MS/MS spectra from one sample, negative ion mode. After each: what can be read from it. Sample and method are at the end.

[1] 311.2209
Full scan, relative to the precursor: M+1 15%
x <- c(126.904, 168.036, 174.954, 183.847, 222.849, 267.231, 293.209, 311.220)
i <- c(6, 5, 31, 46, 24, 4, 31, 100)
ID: Tentative composition C18H31O4-. tR 18.8 min. CE 25.

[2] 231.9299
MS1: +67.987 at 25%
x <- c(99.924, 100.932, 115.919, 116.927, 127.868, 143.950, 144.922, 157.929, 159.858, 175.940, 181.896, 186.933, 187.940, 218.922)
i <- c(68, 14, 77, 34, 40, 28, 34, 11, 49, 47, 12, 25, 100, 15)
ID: Reads as inorganic or metal-containing ion. Estimated probability 0.80. tR 18.8 min. CE 25.

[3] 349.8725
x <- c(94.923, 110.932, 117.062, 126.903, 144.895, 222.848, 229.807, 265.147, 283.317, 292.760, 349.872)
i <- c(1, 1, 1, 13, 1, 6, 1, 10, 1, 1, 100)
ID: Reads as inorganic or metal-containing ion. Estimated probability 0.80. tR 18.9 min. CE 25.

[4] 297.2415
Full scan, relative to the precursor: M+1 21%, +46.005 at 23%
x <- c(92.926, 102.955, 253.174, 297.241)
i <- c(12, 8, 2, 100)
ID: Tentative composition C18H33O3-. tR 18.9 min. CE 25.

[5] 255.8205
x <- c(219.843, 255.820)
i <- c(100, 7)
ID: Reads as inorganic or metal-containing ion. This scan alone may not settle the call. Estimated probability 0.78. tR 18.9 min. CE 25.

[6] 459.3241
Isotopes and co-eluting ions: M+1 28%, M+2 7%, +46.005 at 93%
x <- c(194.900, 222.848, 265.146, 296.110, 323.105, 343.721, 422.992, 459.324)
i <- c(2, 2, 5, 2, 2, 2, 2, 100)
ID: Tentative composition C32H43O2-. This ion alone may not settle the call. tR 18.9 min. CE 25.

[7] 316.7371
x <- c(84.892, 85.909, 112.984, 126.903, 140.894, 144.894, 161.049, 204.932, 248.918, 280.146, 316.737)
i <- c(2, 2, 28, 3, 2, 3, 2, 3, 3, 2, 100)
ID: Reads as inorganic or metal-containing ion. Estimated probability 0.65. The spectrum may be mixed. tR 18.9 min. CE 25.

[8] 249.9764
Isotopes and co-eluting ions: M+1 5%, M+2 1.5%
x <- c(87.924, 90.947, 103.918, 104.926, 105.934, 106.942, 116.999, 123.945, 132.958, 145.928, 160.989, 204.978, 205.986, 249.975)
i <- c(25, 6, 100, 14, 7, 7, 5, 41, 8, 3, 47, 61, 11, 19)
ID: Reads as inorganic or metal-containing ion. Estimated probability 0.80. tR 18.9 min. CE 25.

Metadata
Acquired on: Thermo Q Exactive Plus Orbitrap
This injection: method: negative mode, reversed phase C18; run type: pooled QC; material: Liver; chromatography: Reversed phase; ACQUITY UPLC CSH C18 (100 x 2.1mm,1.7um)
Data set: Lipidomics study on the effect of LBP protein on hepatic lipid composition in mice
